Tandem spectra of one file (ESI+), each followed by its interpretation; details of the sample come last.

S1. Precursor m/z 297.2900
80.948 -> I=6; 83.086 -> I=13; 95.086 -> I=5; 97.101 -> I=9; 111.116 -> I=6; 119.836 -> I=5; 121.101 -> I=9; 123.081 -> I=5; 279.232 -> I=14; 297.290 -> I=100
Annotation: Ion C18H37N2O+, likely [M+H]+ of C18H36N2O; structure open. Estimated probability 0.72. Eluted at 10.5 min.
Peaks: 83.086 C6H11+ | 95.086 C7H11+ | 97.101 C7H13+ | 111.116 C8H15+ | 121.101 C9H13+ | 123.081 C8H11O+ | 297.290 C18H37N2O+ (precursor)

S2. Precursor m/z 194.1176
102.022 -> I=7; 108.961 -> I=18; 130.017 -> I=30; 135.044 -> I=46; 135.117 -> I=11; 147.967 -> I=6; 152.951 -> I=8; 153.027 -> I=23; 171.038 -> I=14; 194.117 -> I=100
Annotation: Ion formula probably C11H16NO2+. Eluted at 13.0 min.

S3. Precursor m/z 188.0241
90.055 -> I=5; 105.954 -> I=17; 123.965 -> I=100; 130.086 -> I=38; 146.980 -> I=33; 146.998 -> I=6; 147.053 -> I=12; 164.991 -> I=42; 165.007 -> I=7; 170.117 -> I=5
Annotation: Likely iron adduct ion: FeC5H12N2O2+. This scan alone may not settle the call. Estimated probability 0.79. Eluted at 13.0 min.

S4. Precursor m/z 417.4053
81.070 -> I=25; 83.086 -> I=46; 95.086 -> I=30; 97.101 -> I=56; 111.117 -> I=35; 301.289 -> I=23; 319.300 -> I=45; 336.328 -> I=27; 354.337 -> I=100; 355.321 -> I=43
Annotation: Fragments with one fitting formula: 111.117 C8H15+, 97.101 C7H13+, 95.086 C7H11+, 83.086 C6H11+, 81.070 C6H9+. Ranked ion formulas (unconfirmed): C24H53N2O3+, score 0.12. Eluted at 10.4 min.

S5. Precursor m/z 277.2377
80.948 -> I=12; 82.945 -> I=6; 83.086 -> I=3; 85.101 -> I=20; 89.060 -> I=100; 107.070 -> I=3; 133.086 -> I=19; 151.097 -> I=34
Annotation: Likely 2-[2-(2-nonoxyethoxy)ethoxy]ethanol, CCCCCCCCCOCCOCCOCCO (C15H32O4, [M+H]+). Estimated probability 0.73. Eluted at 9.9 min.
Peaks: 85.101 C6H13+ | 151.097 C6H15O4+
Possible structures for C15H32O4 [M+H]+ (probability): 2-[2-(2-nonoxyethoxy)ethoxy]ethanol, CCCCCCCCCOCCOCCOCCO (73%) | 2-[2-[2-(2-methyloctoxy)ethoxy]ethoxy]ethanol, CCCCCCC(C)COCCOCCOCCO (3%) | other (24%)

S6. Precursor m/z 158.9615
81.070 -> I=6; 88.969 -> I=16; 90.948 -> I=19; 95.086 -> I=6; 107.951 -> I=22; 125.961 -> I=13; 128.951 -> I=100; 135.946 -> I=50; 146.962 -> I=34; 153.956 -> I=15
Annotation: Likely inorganic or metal-containing ion. Estimated probability 0.80. Eluted at 13.8 min.

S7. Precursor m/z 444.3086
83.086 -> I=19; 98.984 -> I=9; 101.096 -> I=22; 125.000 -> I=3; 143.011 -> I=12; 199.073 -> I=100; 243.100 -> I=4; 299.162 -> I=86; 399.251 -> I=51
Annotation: Ion C20H47NO7P+, likely [M+NH4]+ of C20H43O7P; structure open. Estimated probability 0.85. Eluted at 10.4 min.
Peaks: 83.086 C6H11+ | 98.984 H4O4P+ | 101.096 C6H13O+ | 143.011 C2H8O5P+ | 199.073 C6H16O5P+ | 299.162 C12H28O6P+ | 399.251 C18H40O7P+
Possible structures for C20H43O7P [M+NH4]+ (probability): CCCCCCOCCOP(=O)(OCCOCCCC)OCCOCCCC (in silico) (10%) | other (90%)

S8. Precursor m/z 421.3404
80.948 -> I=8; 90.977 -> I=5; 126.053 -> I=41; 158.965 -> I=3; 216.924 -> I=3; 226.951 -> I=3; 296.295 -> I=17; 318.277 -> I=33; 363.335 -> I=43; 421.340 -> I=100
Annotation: [M+Na]+ of C23H46N2O3; probably pendecamaine, CCCCCCCCCCCCCCCC(=O)NCCC[N+](C)(C)CC(=O)[O-] or a near isomer. Estimated probability 0.77. Eluted at 10.0 min.
Peaks: 126.053 C4H9NNaO2+ | 296.295 C19H38NO+ | 318.277 C19H37NNaO+ | 363.335 C21H44N2NaO+ | 421.340 C23H46N2NaO3+ (precursor)
Possible structures for C23H46N2O3 [M+Na]+ (probability): pendecamaine, CCCCCCCCCCCCCCCC(=O)NCCC[N+](C)(C)CC(=O)[O-] (77%) | other (23%)

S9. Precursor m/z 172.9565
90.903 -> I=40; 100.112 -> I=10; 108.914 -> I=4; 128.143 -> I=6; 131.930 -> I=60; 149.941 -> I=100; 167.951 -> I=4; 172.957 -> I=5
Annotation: Likely inorganic or metal-containing ion. Estimated probability 0.80. Eluted at 13.1 min.

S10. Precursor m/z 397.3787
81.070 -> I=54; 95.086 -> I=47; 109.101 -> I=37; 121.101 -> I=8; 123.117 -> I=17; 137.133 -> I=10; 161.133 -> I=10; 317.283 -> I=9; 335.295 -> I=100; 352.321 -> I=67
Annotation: Neutral losses: C2H7N to 352.321. Fragments with one fitting formula: 161.133 C12H17+, 137.133 C10H17+, 123.117 C9H15+, 121.101 C9H13+, 109.101 C8H13+, 95.086 C7H11+, 81.070 C6H9+. Ranked ion formulas (unconfirmed): C24H49N2O2+, score 0.15. Eluted at 10.8 min.

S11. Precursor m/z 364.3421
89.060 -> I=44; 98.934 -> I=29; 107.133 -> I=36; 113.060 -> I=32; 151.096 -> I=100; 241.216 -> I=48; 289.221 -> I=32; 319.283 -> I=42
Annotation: Ion formula probably C20H46NO4+. Eluted at 10.6 min.

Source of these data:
MS platform: Q Exactive
Sample metadata: method: Q Exactive; run type: blank
Data set: 220420 CCEP2107JA EnvMetabOrbi
